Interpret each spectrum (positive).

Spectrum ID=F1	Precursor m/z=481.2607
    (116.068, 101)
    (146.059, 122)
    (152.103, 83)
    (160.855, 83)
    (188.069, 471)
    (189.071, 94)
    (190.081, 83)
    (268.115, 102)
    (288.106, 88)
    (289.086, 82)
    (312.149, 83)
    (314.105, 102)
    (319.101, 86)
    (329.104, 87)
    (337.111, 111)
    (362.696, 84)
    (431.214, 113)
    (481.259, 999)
No confident formula. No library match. Retention time: 296 s.

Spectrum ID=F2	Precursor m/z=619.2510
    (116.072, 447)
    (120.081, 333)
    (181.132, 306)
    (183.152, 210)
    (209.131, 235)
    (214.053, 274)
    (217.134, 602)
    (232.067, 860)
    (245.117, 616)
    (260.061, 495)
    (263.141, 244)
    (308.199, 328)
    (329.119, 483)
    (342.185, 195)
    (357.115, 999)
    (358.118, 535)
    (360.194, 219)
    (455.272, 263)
Tentative composition C29H39N4O9S+. A better scan would help confirm this. Retention time: 261 s.
Annotated peaks: 116.072 C5H10NO2+ | 120.081 C8H10N+ | 181.132 C10H17N2O+ | 214.053 C9H12NO3S+ | 217.134 C13H17N2O+ | 245.117 C15H17O3+ | 260.061 C10H14NO5S+ | 358.118 C12H24NO9S+

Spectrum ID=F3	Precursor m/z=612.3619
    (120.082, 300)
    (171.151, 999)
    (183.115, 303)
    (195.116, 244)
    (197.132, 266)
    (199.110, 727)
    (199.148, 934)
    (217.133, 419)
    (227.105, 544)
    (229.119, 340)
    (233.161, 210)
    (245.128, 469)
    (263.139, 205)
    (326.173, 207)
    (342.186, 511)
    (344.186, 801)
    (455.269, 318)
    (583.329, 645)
Fragments with one fitting formula: 171.151 C9H19N2O+. No confident formula. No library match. Retention time: 258 s.

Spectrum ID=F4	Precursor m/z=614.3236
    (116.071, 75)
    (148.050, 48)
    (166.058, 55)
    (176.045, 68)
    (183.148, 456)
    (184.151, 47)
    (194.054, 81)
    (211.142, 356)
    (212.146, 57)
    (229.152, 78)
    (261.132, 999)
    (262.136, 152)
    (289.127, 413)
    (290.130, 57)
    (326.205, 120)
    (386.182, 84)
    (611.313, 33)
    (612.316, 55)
Tentative composition C30H44N7O7+. Retention time: 269 s.
Annotated peaks: 116.071 C5H10NO2+ | 148.050 C7H6N3O+ | 176.045 C8H6N3O2+

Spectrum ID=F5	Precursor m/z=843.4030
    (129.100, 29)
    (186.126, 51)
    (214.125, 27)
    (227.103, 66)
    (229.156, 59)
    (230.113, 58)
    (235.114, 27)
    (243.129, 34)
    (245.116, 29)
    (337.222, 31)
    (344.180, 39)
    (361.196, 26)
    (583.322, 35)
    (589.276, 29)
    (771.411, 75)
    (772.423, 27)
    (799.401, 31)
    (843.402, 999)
Tentative composition C41H56N8NaO10+. Another ion of the same compound would help confirm this. Retention time: 275 s.

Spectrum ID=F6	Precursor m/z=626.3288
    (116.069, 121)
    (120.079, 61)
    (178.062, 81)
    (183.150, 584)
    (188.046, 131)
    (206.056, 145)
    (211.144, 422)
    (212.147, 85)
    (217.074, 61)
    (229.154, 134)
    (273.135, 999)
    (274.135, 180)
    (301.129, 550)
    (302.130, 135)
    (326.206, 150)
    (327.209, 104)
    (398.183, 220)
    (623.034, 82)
Ion C31H44N7O7+, likely [M+H]+ of C31H43N7O7; structure open. Retention time: 286 s.
Annotated peaks: 120.079 C8H10N+ | 178.062 C8H8N3O2+ | 183.150 C10H19N2O+ | 188.046 C9H6N3O2+ | 206.056 C9H8N3O3+ | 211.144 C11H19N2O2+ | 229.154 C11H21N2O3+

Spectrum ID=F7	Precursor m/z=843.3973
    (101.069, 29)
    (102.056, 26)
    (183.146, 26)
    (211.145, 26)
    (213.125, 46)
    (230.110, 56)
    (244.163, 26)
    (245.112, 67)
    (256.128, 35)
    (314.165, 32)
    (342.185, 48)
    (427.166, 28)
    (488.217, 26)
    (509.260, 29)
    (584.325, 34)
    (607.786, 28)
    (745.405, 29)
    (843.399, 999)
Ion C41H56N8NaO10+, likely [M+Na]+ of C41H56N8O10; structure open. Another ion of the same compound would help confirm this. Retention time: 273 s.
Annotated peaks: 102.056 C4H8NO2+ | 183.146 C8H20N2NaO+ | 843.399 precursor

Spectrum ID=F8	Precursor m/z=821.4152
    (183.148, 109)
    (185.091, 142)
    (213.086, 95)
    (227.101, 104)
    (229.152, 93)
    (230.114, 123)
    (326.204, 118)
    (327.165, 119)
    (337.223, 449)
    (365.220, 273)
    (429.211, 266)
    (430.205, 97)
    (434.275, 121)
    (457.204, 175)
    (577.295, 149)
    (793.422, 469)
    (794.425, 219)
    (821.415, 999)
Ion C41H57N8O10+, likely [M+H]+ of C41H56N8O10; structure open. Retention time: 273 s.
Annotated peaks: 183.148 C10H19N2O+ | 793.422 C40H57N8O9+ | 821.415 precursor

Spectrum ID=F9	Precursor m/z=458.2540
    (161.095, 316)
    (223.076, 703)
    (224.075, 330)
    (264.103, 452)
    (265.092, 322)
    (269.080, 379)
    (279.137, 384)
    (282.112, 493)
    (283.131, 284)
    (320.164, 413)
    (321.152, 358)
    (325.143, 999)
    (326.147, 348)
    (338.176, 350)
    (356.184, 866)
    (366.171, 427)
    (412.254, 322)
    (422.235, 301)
Ion C26H36NO6+, likely [M+H]+ of C26H35NO6; structure open. Retention time: 281 s.
Annotated peaks: 161.095 C11H13O+ | 223.076 C15H11O2+ | 269.080 C16H13O4+ | 279.137 C19H19O2+ | 282.112 C17H16NO3+ | 283.131 C18H19O3+ | 325.143 C20H21O4+ | 338.176 C21H24NO3+ | 356.184 C21H26NO4+ | 422.235 C26H32NO4+

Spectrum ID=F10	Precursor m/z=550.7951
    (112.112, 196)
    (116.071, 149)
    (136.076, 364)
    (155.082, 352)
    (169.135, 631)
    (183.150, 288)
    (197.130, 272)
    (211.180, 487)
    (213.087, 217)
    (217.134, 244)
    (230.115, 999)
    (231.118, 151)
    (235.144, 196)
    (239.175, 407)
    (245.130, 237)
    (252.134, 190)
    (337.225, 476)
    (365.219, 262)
Fragments with one fitting formula: 116.071 C5H10NO2+, 112.112 C7H14N+. No confident formula. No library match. Retention time: 235 s.

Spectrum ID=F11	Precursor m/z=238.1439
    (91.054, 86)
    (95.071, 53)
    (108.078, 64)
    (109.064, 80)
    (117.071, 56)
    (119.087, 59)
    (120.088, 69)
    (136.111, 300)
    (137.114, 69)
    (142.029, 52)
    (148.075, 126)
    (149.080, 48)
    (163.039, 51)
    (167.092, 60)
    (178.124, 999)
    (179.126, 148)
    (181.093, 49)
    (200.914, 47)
Tentative composition C13H20NO3+. Retention time: 304 s.
Annotated peaks: 91.054 C7H7+ | 109.064 C7H9O+ | 117.071 C9H9+ | 119.087 C9H11+ | 136.111 C9H14N+ | 148.075 C9H10NO+ | 178.124 C11H16NO+

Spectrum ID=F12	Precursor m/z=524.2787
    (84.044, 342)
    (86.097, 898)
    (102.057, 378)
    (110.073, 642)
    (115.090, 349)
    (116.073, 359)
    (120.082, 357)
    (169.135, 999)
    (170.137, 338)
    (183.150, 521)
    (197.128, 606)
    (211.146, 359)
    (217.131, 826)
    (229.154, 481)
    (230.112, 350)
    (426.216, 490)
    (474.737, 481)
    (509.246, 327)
Fragments with one fitting formula: 86.097 C5H12N+. No confident formula. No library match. Retention time: 238 s.

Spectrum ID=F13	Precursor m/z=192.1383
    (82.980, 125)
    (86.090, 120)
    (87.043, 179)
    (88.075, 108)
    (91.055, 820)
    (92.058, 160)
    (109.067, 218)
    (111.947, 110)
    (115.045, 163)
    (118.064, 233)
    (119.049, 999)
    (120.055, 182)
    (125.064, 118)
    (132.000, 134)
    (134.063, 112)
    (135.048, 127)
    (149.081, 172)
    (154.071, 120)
[M+H]+ of C12H17NO; best candidate, uncertain: DEET, CCN(CC)C(=O)c1cccc(C)c1. Retention time: 305 s.
Annotated peaks: 88.075 C4H10NO+ | 91.055 C7H7+ | 118.064 C8H8N+ | 119.049 C8H7O+
Possible structures for C12H17NO [M+H]+ (probability): DEET, CCN(CC)C(=O)c1cccc(C)c1 (0.56) | something else (0.44)

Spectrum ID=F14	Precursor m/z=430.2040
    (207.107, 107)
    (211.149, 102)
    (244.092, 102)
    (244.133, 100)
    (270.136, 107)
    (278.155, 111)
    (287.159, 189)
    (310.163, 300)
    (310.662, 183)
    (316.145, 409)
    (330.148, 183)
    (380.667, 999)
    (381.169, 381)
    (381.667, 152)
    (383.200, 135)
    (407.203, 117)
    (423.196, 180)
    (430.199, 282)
No confident formula. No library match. Retention time: 228 s.

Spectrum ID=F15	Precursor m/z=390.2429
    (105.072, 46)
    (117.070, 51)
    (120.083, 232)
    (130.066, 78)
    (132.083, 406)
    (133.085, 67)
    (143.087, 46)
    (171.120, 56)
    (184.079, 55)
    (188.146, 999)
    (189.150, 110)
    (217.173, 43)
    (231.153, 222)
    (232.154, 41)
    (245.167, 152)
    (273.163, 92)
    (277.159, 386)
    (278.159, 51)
Tentative composition C21H32N3O4+. Much of the strong signal is not assigned to this ion. Retention time: 257 s.

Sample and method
Source given for the study: environmental samples
Mass spectrometer: maXis
Preparation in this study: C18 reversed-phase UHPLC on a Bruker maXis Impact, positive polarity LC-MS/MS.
Setting: cave
Material: bacterial isolate
Project: Cave Bacteria Metabolic Profiling
